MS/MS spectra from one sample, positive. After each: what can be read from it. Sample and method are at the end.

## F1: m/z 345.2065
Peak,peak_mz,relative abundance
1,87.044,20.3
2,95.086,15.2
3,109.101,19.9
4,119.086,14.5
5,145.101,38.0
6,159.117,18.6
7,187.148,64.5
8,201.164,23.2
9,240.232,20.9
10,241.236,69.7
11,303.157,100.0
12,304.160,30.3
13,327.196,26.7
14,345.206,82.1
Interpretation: Composition C21H29O4+; not identified further. Elutes at 5.1 min.
Annotated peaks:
- 345.206 C21H29O4+ precursor
- 327.196 C21H27O3+ (H2O lost)
- 201.164 C15H21+ (C6H8O4 lost)
- 187.148 C14H19+ (C7H10O4 lost)
- 159.117 C12H15+ (C9H14O4 lost)
- 145.101 C11H13+
- 119.086 C9H11+
- 109.101 C8H13+
- 95.086 C7H11+
- 87.044 C4H7O2+

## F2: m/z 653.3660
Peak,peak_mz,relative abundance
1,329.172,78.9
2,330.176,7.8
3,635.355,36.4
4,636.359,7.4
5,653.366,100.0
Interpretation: C36H54NaO9+; most likely C36H54O9 as [M+Na]+. No structure assigned. Elutes at 5.1 min.
Possible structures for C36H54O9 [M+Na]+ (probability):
- CCCC(O)CCCCCCCc1cc(O)cc(O)c1C(=O)OC(CCC)CCCCCCCc1cc(O)cc(O)c1C(=O)O: 0.12
- not listed: 0.88
Annotated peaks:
- 653.366 C36H54NaO9+ precursor
- 635.355 C36H52NaO8+ (H2O lost)
- 329.172 C18H26NaO4+

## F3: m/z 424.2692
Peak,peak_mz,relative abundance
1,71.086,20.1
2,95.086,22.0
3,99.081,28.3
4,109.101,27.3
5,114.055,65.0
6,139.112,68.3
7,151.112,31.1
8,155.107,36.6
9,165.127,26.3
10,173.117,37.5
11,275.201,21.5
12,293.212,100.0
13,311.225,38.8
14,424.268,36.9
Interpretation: Best ion formula, uncertain: C23H38NO6+. Another ion of the same compound would help confirm this. Elutes at 5.0 min.
Annotated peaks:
- 424.268 C23H38NO6+ precursor
- 311.225 C21H29NO+•
- 293.212 C18H29O3+ (C5H9NO3 lost)
- 275.201 C18H27O2+ (C5H11NO4 lost)
- 173.117 C9H17O3+
- 165.127 C11H17O+
- 155.107 C9H15O2+
- 151.112 C10H15O+
- 139.112 C9H15O+
- 109.101 C8H13+
- 99.081 C6H11O+
- 95.086 C7H11+
- 71.086 C5H11+

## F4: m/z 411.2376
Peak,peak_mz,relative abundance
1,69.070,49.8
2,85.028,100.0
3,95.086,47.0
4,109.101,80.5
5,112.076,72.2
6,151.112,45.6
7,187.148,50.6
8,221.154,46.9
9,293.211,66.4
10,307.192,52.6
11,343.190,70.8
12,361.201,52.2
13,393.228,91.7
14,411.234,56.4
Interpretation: Precursor loses H2O to 393.228. Small ions: 151.112 C10H15O+, 112.076 C6H10NO+, 109.101 C8H13+, 95.086 C7H11+, 85.028 C4H5O2+, 69.070 C5H9+. Elutes at 5.1 min.

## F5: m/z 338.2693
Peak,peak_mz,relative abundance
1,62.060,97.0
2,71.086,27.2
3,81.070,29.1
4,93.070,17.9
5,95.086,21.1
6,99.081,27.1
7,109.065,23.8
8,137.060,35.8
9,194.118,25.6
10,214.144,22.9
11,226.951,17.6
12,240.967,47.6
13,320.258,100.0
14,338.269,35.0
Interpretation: Likely the lipid NAE 18:3;O (C20H35NO3, [M+H]+). Elutes at 5.1 min.
Annotated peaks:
- 338.269 C20H36NO3+ precursor
- 320.258 C20H34NO2+ (H2O lost)
- 214.144 C11H20NO3+ (C9H16 lost)
- 194.118 C11H16NO2+ (C9H20O lost)
- 137.060 C8H9O2+
- 109.065 C7H9O+
- 99.081 C6H11O+
- 95.086 C7H11+
- 93.070 C7H9+
- 81.070 C6H9+
- 71.086 C5H11+
- 62.060 C2H8NO+

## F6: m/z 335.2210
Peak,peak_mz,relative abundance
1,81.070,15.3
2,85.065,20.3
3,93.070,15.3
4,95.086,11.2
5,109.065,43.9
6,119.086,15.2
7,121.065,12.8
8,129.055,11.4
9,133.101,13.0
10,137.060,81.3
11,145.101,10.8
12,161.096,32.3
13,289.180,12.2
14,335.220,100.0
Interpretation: Composition C20H31O4+; not identified further. This scan alone may not settle the call. Elutes at 5.1 min.
Annotated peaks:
- 335.220 C20H31O4+ precursor
- 289.180 C18H25O3+ (C2H6O lost)
- 161.096 C11H13O+ (C9H18O3 lost)
- 145.101 C11H13+ (C9H18O4 lost)
- 137.060 C8H9O2+ (C12H22O2 lost)
- 129.055 C6H9O3+
- 121.065 C8H9O+
- 119.086 C9H11+
- 109.065 C7H9O+
- 95.086 C7H11+
- 93.070 C7H9+
- 85.065 C5H9O+
- 81.070 C6H9+

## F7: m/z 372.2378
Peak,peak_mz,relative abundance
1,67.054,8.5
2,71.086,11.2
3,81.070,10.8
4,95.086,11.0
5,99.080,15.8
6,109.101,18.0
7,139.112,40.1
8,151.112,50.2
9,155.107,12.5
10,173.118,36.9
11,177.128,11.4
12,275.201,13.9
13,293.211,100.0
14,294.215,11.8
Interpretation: Best ion formula, uncertain: C19H34NO6+. Another ion of the same compound would help confirm this. Elutes at 5.1 min.
Annotated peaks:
- 293.211 C18H29O3+ (CH5NO3 lost)
- 275.201 C18H27O2+ (CH7NO4 lost)
- 177.128 C12H17O+ (C7H17NO5 lost)
- 173.118 C9H17O3+ (C10H17NO3 lost)
- 155.107 C9H15O2+
- 151.112 C10H15O+
- 139.112 C9H15O+
- 109.101 C8H13+
- 99.080 C6H11O+
- 95.086 C7H11+
- 81.070 C6H9+
- 71.086 C5H11+
- 67.054 C5H7+

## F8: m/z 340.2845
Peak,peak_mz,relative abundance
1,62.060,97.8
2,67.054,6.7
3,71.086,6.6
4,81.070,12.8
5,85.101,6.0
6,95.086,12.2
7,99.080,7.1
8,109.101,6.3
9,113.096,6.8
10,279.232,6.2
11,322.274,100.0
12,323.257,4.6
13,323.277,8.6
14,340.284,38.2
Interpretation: C20H38NO3+; most likely C20H37NO3 as [M+H]+. No structure assigned. Likely class: Organonitrogen compounds. Elutes at 5.0 min.
Annotated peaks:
- 340.284 C20H38NO3+ precursor
- 323.257 C20H35O3+ (NH3 lost)
- 322.274 C20H36NO2+ (H2O lost)
- 279.232 C18H31O2+ (C2H7NO lost)
- 113.096 C7H13O+
- 109.101 C8H13+
- 99.080 C6H11O+
- 95.086 C7H11+
- 85.101 C6H13+
- 81.070 C6H9+
- 71.086 C5H11+
- 67.054 C5H7+
- 62.060 C2H8NO+

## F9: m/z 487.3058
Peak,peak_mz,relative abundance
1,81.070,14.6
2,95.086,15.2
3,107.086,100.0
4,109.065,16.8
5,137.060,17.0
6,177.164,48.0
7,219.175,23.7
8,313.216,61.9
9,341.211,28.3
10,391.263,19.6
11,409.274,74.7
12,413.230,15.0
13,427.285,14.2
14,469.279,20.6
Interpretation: C29H43O6+; most likely C29H42O6 as [M+H]+. No structure assigned. This scan alone may not settle the call. Elutes at 5.1 min.
Annotated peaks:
- 427.285 C27H39O4+ (C2H4O2 lost)
- 409.274 C27H37O3+ (C2H6O3 lost)
- 391.263 C27H35O2+ (C2H8O4 lost)
- 341.211 C22H29O3+ (C7H14O3 lost)
- 313.216 C21H29O2+ (C8H14O4 lost)
- 219.175 C15H23O+
- 177.164 C13H21+
- 137.060 C8H9O2+
- 109.065 C7H9O+
- 107.086 C8H11+
- 95.086 C7H11+
- 81.070 C6H9+

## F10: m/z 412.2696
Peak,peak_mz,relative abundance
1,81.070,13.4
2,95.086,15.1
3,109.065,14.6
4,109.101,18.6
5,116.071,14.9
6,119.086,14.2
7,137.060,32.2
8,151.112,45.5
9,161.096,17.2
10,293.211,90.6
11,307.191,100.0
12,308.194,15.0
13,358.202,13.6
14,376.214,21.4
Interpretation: Composition C22H38NO6+; not identified further. This scan alone may not settle the call. Elutes at 5.1 min.
Annotated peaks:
- 307.191 C18H27O4+ (C4H11NO2 lost)
- 293.211 C18H29O3+ (C4H9NO3 lost)
- 161.096 C11H13O+
- 151.112 C10H15O+
- 137.060 C8H9O2+
- 119.086 C9H11+
- 116.071 C5H10NO2+
- 109.101 C8H13+
- 109.065 C7H9O+
- 95.086 C7H11+
- 81.070 C6H9+

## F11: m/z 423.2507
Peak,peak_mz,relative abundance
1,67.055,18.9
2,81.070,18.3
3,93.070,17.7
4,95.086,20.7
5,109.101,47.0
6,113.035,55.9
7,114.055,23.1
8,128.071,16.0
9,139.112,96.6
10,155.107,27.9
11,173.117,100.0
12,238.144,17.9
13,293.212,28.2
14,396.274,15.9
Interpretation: Best ion formula, uncertain: C25H36NaO4+. Another ion of the same compound would help confirm this. Elutes at 5.1 min.
Annotated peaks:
- 293.212 C18H29O3+ (C7H7NaO lost)
- 173.117 C9H17O3+
- 155.107 C9H15O2+
- 139.112 C9H15O+
- 109.101 C8H13+
- 95.086 C7H11+
- 93.070 C7H9+
- 81.070 C6H9+
- 67.055 C5H7+

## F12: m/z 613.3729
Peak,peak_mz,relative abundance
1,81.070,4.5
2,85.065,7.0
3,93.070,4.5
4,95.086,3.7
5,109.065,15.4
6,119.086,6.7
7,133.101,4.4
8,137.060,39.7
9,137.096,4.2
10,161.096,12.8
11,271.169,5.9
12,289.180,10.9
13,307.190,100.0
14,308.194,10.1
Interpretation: Best ion formula, uncertain: C36H53O8+. Elutes at 5.1 min.
Annotated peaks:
- 307.190 C18H27O4+
- 289.180 C18H25O3+
- 271.169 C18H23O2+
- 161.096 C11H13O+
- 137.096 C9H13O+
- 137.060 C8H9O2+
- 119.086 C9H11+
- 109.065 C7H9O+
- 93.070 C7H9+
- 85.065 C5H9O+
- 81.070 C6H9+

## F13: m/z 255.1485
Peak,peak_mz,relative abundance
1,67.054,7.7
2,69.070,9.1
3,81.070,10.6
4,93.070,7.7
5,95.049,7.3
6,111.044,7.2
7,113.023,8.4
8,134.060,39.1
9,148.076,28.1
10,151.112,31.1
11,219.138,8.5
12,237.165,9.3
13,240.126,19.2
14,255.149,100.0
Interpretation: Best ion formula, uncertain: C16H19N2O+. This scan alone may not settle the call. Elutes at 5.2 min.
Possible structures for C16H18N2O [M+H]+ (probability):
- N,N-dimethyl-4-[4-(methylamino)benzoyl]aniline, CNc1ccc(C(=O)c2ccc(N(C)C)cc2)cc1: 0.34
- not listed: 0.66
Annotated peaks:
- 255.149 C16H19N2O+ precursor
- 240.126 C15H16N2O+•
- 151.112 C10H15O+ (C6H4N2 lost)
- 148.076 C9H10NO+ (C7H9N lost)
- 134.060 C8H8NO+ (C8H11N lost)
- 95.049 C6H7O+ (C10H12N2 lost)
- 93.070 C7H9+ (C9H10N2O lost)
- 81.070 C6H9+ (C10H10N2O lost)
- 69.070 C5H9+ (C11H10N2O lost)
- 67.054 C5H7+ (C11H12N2O lost)

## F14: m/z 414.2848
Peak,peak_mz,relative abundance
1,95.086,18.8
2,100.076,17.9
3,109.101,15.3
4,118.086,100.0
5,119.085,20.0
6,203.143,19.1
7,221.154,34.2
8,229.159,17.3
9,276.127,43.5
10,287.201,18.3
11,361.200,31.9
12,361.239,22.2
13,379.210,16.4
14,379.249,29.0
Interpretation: Best ion formula, uncertain: C22H40NO6+. Elutes at 5.1 min.
Annotated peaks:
- 379.249 C22H35O5+ (H2O + NH3 lost)
- 361.239 C22H33O4+ (2 H2O + NH3 lost)
- 287.201 C19H27O2+ (C3H13NO4 lost)
- 221.154 C14H21O2+ (C8H19NO4 lost)
- 203.143 C14H19O+
- 119.085 C9H11+
- 118.086 C5H12NO2+
- 109.101 C8H13+
- 100.076 C5H10NO+
- 95.086 C7H11+

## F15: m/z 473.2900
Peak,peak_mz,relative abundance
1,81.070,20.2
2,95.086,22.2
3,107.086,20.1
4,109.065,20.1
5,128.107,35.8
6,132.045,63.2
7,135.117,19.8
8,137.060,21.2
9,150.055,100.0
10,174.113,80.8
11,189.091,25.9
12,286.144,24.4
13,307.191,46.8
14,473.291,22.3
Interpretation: Composition C28H41O6+; not identified further. This scan alone may not settle the call. Elutes at 5.1 min.

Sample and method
Organism: Alternaria
Acquired on: Q Exactive
Study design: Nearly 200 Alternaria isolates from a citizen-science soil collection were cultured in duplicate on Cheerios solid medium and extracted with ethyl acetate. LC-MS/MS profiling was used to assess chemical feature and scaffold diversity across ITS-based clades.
Material: fungal culture extract
Method: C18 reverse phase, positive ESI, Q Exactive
Time: 3 weeks
Extract: ethyl acetate
Project: Chemical and Genetic Fungal Diversity
